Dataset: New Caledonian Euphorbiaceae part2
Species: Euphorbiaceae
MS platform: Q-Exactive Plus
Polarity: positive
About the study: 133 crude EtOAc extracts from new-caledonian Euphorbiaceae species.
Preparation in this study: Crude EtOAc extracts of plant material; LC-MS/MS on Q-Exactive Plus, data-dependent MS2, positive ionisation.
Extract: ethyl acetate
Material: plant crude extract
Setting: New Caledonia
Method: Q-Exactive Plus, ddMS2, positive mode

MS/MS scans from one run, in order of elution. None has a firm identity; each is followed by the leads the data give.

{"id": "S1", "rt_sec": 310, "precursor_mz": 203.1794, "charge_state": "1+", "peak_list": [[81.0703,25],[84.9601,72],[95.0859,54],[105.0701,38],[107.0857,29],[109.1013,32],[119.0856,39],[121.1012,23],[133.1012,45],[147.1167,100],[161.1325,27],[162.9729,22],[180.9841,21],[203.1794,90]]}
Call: Fragments with one fitting formula: 161.1325 C12H17+, 147.1167 C11H15+, 119.0856 C9H11+, 109.1013 C8H13+, 107.0857 C8H11+, 105.0701 C8H9+, 95.0859 C7H11+, 81.0703 C6H9+.

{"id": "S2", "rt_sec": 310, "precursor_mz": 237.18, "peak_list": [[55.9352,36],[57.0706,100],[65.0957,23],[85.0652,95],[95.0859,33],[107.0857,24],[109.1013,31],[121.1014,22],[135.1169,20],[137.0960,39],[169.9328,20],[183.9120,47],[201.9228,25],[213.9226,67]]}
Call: Unknown.

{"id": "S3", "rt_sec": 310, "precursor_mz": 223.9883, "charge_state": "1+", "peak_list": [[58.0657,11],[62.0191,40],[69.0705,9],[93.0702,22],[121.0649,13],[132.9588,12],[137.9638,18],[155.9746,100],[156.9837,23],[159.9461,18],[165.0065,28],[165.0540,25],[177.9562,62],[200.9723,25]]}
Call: Reads as inorganic or metal-containing ion.

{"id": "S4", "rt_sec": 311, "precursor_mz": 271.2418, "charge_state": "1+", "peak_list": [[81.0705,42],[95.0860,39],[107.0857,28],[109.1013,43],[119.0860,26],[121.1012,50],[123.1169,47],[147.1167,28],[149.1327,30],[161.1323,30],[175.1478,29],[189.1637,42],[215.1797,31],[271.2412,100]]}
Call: Fragments with one fitting formula: 161.1323 C12H17+, 149.1327 C11H17+, 147.1167 C11H15+, 123.1169 C9H15+, 119.0860 C9H11+, 109.1013 C8H13+, 107.0857 C8H11+, 95.0860 C7H11+, 81.0705 C6H9+.

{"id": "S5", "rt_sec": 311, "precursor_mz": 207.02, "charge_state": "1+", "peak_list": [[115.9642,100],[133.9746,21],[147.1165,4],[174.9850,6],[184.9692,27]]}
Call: Reads as inorganic or metal-containing ion.

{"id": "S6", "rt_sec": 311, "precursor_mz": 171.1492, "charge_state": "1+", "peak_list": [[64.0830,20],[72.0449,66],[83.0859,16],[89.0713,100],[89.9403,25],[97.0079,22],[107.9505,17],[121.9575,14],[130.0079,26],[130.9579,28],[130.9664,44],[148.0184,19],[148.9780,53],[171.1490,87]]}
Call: Fragments with one fitting formula: 89.0713 C3H9N2O+, 83.0859 C6H11+, 72.0449 C3H6NO+.

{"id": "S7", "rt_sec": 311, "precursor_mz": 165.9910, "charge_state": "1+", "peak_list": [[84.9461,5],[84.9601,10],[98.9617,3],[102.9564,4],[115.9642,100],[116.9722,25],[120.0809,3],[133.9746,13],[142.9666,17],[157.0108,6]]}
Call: Reads as inorganic or metal-containing ion.

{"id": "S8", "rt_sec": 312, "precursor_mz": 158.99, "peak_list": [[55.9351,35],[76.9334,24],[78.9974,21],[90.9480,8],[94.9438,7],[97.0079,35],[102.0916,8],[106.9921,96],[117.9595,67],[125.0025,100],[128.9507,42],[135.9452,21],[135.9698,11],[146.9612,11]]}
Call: Reads as inorganic or metal-containing ion.

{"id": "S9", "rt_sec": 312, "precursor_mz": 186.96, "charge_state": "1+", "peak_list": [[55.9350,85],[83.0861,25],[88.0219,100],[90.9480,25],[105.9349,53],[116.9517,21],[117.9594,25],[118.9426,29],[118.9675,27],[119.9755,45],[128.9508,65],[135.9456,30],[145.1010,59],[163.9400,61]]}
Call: Reads as inorganic or metal-containing ion.

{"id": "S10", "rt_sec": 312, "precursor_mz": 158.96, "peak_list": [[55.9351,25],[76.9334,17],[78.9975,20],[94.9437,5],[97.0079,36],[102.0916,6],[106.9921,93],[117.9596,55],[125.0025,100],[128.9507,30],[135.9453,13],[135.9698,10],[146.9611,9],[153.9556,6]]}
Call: Reads as calcium adduct ion (CaC4H2NO2Na+).

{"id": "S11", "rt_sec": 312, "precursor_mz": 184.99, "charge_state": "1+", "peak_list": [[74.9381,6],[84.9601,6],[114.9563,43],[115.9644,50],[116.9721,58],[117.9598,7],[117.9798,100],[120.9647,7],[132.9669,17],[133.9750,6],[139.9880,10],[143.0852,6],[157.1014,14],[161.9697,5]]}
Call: Reads as inorganic or metal-containing ion.

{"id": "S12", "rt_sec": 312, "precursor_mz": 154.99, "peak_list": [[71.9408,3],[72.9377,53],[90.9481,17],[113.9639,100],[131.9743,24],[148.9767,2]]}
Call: Reads as inorganic or metal-containing ion.

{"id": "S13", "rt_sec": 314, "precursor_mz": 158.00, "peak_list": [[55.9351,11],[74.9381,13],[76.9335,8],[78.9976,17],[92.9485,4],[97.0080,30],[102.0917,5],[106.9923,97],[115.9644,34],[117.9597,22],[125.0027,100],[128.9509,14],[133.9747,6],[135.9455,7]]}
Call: Reads as inorganic or metal-containing ion. A better scan would help confirm this.

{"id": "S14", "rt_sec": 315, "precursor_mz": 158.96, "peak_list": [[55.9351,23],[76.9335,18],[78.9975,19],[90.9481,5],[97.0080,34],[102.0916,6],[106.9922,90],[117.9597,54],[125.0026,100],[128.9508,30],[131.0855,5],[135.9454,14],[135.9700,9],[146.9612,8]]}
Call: Reads as calcium adduct ion (CaC4H2NO2Na+).

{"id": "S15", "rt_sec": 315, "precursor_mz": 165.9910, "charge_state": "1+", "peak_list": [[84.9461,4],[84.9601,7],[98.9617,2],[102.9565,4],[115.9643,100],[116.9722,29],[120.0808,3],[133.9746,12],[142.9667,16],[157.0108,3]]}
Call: Reads as inorganic or metal-containing ion.
